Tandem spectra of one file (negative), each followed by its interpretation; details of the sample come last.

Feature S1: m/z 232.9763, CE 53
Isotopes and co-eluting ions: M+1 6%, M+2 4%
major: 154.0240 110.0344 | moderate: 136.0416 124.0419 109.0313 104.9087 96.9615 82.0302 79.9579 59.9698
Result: Composition C7H5O7S-; not identified further. A better scan would help confirm this. Much of the strong signal is not assigned to this ion. Retention 6.3 min.

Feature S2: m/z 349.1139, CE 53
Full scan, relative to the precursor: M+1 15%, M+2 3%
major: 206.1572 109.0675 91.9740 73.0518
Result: Tentative composition C14H21O10-. A better scan would help confirm this. Much of the strong signal is not assigned to this ion. Retention 6.3 min.

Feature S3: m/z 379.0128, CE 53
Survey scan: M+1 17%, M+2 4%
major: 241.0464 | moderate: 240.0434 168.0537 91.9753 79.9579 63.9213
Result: Tentative composition C16H11O9S-. A better scan would help confirm this. Much of the strong signal is not assigned to this ion. Retention 6.4 min.

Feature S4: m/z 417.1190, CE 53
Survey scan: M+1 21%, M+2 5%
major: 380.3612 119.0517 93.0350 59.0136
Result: Composition C21H21O9-; not identified further. A better scan would help confirm this. Retention 6.4 min.

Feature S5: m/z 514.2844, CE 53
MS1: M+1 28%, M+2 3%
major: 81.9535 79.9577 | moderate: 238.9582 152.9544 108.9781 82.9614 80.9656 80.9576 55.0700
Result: Tentative composition C26H44NO7S-. Class: Steroids and steroid derivatives. Retention 6.5 min.
Peak assignments: 80.9656 HO3S-; 108.9781 CHO6-

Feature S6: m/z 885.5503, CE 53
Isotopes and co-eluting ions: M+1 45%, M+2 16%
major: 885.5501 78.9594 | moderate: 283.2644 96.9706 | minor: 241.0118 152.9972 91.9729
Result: Probably PI 38:4, C47H83O13P, as [M-H]-. Retention 6.9 min.
Peak assignments: 78.9594 O3P-; 96.9706 H2O4P-; 152.9972 C3H6O5P-; 241.0118 C6H10O8P-; 283.2644 C18H35O2-; 885.5501 C47H82O13P- precursor

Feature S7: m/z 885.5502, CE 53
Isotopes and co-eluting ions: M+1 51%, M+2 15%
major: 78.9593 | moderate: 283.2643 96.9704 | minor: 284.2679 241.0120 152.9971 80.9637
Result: Probably PI 38:4, C47H83O13P, as [M-H]-. Retention 6.9 min.
Peak assignments: 78.9593 O3P-; 96.9704 H2O4P-; 152.9971 C3H6O5P-; 241.0120 C6H10O8P-; 283.2643 C18H35O2-

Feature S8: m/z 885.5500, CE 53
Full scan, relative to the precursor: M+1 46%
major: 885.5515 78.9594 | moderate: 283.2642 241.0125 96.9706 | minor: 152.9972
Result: Probably PI 38:4, C47H83O13P, as [M-H]-. Retention 7.3 min.
Peak assignments: 78.9594 O3P-; 96.9706 H2O4P-; 152.9972 C3H6O5P-; 241.0125 C6H10O8P-; 283.2642 C18H35O2-; 885.5515 C47H82O13P- precursor

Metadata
Source: Rattus norvegicus
Mass spectrometer: Thermo Q Exactive Orbitrap
This injection: dose: 15 mg/kg/day; time: 3 weeks treatment; material: serum; health: control (group housed); treatment: fluoxetine; chromatography: HILIC; SeQuant ZIC-HILIC (150 x 2.1mm,5um)
Project: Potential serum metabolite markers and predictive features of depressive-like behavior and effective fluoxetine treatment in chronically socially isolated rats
